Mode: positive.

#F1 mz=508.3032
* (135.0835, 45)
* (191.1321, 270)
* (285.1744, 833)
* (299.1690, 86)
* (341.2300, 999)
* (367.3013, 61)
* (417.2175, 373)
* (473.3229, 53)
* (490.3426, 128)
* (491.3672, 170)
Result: Ion formula C31H42NO5+; adduct and structure open. This scan alone may not settle the call. Elutes at 19.2 min.

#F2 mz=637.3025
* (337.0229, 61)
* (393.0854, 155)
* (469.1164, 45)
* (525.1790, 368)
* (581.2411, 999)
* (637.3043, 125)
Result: Precursor loses C4H8 to 581.2411. Candidate ion formulas, none certain: C27H50NaO15+, score 0.57. The first would be C27H50O15 as [M+Na]+. If C27H50NaO15+: main product ions: 581.2411 C23H42NaO15+, 525.1790 C19H34NaO15+, 469.1164 C15H26NaO15+, 393.0854 C11H21O15+, 337.0229 C7H13O15+. Elutes at 19.4 min.

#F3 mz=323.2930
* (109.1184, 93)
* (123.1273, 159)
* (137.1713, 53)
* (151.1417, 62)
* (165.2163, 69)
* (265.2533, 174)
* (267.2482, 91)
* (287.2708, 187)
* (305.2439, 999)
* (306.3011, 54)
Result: Ion formula C21H39O2+; adduct and structure open. This scan alone may not settle the call. Much of the strong signal is not assigned to this ion. Elutes at 19.5 min.

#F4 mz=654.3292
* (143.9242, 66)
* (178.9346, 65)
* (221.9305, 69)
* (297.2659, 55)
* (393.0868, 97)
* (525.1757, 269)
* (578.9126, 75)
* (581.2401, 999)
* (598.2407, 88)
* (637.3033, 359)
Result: Tentative composition C33H54NO8P2+. Estimated probability 0.58. Elutes at 19.6 min.
Candidates for C33H50O8P2 [M+NH4]+, with the chance of each: 0.33 CC(C)(C)c1ccc(OP2(=O)OCC3(CO2)COP(=O)(Oc2ccc(C(C)(C)C)cc2C(C)(C)C)OC3)c(C(C)(C)C)c1; 0.67 something else
Assigned peaks: 393.0868 C15H23O8P2+; 525.1757 C25H35O8P2+ (loss of C8H19N); 581.2401 C29H43O8P2+ (loss of C4H11N); 637.3033 C33H51O8P2+ (loss of NH3)

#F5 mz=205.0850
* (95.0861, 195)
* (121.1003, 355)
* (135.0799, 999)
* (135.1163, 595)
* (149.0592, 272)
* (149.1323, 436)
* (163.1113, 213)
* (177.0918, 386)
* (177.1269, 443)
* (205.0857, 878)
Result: Ion formula C12H13O3+; adduct and structure open. Elutes at 19.6 min.

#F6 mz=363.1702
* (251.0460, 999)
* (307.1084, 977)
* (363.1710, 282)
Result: Ion C20H28O4P+, likely [M+H]+ of C20H27O4P; structure open. Class: Organic phosphoric acids and derivatives. Estimated probability 0.72. Elutes at 19.6 min.
Candidates for C20H27O4P [M+H]+, with the chance of each: 0.28 bis(4-tert-butylphenyl) hydrogen phosphate, CC(C)(C)c1ccc(OP(=O)(O)Oc2ccc(C(C)(C)C)cc2)cc1; 0.08 bis(2-tert-butylphenyl) hydrogen phosphate, CC(C)(C)c1ccccc1OP(=O)(O)Oc1ccccc1C(C)(C)C; 0.64 something else
Assigned peaks: 251.0460 C12H12O4P+ (loss of C8H16); 307.1084 C16H20O4P+ (loss of C4H8); 363.1710 precursor

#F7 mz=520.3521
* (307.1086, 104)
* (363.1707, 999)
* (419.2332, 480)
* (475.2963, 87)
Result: Ion C30H51NO4P+, likely [M+NH4]+ of C30H47O4P; structure open. Estimated probability 0.75. Elutes at 19.7 min.
Candidates for C30H47O4P [M+NH4]+, with the chance of each: 0.37 bis(2,4-ditert-butylphenyl) ethyl phosphate, CCOP(=O)(Oc1ccc(C(C)(C)C)cc1C(C)(C)C)Oc1ccc(C(C)(C)C)cc1C(C)(C)C; 0.63 something else
Assigned peaks: 307.1086 C16H20O4P+; 363.1707 C20H28O4P+ (loss of C10H23N); 419.2332 C24H36O4P+ (loss of C6H15N); 475.2963 C28H44O4P+ (loss of C2H7N)

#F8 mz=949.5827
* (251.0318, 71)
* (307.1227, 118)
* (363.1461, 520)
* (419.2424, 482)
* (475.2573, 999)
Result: Tentative composition C56H87O8P2+. This scan alone may not settle the call. Estimated probability 0.74. Elutes at 19.7 min.
Candidates for C28H43O4P [2M+H]+, with the chance of each: 0.29 bis(2,4-ditert-butylphenyl) hydrogen phosphate, CC(C)(C)c1ccc(OP(=O)(O)Oc2ccc(C(C)(C)C)cc2C(C)(C)C)c(C(C)(C)C)c1; 0.03 bis(2,6-ditert-butylphenyl) hydrogen phosphate, CC(C)(C)c1cccc(C(C)(C)C)c1OP(=O)(O)Oc1c(C(C)(C)C)cccc1C(C)(C)C; 0.68 something else
Assigned peaks: 363.1461 C16H29O5P2+

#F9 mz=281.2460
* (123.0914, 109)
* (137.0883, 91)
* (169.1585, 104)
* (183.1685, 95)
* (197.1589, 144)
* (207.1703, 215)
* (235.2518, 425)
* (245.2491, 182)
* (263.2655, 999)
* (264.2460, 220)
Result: Ion formula C18H33O2+; adduct and structure open. This scan alone may not settle the call. Much of the strong signal is not assigned to this ion. Elutes at 19.7 min.

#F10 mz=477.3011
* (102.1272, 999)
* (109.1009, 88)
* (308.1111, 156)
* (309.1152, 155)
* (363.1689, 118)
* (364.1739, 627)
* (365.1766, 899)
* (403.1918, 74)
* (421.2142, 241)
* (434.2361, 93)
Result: Fragments with one fitting formula: 109.1009 C8H13+, 102.1272 C6H16N+. Elutes at 19.7 min.

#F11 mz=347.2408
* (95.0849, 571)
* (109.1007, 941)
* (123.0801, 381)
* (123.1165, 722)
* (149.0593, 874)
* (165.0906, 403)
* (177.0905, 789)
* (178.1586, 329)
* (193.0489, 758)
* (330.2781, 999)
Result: Fragments with one fitting formula: 123.1165 C9H15+, 123.0801 C8H11O+, 109.1007 C8H13+, 95.0849 C7H11+. Elutes at 19.8 min.

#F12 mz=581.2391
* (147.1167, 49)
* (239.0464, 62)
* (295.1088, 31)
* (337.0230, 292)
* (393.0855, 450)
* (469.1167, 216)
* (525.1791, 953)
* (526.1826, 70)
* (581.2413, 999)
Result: Precursor loses C4H8 to 525.1791. Candidate ion formulas, none certain: C23H42NaO15+, score 0.53. The first would be C23H42O15 as [M+Na]+. If C23H42NaO15+: fragment formulas: 525.1791 C19H34NaO15+, 469.1167 C15H26NaO15+, 393.0855 C11H21O15+, 337.0230 C7H13O15+, 147.1167 C11H15+. Elutes at 19.9 min.

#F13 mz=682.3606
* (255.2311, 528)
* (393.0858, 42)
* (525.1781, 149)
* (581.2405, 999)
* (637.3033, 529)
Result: Precursor loses C2H7N to 637.3033. Candidate ion formulas, none certain: C31H56NO15+, score 0.82. If C31H56NO15+: main product ions: 637.3033 C29H49O15+, 581.2405 C25H41O15+, 525.1781 C21H33O15+, 393.0858 C11H21O15+, 255.2311 C16H31O2+. Elutes at 19.9 min.

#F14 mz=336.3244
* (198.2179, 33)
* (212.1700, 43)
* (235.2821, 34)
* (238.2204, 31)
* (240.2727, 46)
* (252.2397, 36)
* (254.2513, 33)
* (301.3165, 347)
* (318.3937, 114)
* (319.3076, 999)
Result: Ion formula C22H42NO+; adduct and structure open. This scan alone may not settle the call. Much of the strong signal is not assigned to this ion. Elutes at 20.0 min.

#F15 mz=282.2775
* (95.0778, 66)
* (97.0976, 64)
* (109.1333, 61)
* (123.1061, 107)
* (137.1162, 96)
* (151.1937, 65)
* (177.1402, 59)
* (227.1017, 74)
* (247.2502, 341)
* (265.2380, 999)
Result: Tentative composition C18H36NO+. Elutes at 20.1 min.

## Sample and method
Organism: Homo sapiens
Instrument: LTQ Orbitrap Velos
Sample metadata: method: lipidomics, positive mode, HSS T3 column, LTQ Orbitrap Velos; extract: MPLEx chloroform phase (lipids); material: primary human microvascular endothelial cells; time: 12 h; treatment: icMERS-CoV infection
Data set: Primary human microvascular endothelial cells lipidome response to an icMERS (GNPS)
Tags: omics, lipidomics, MERS-CoV
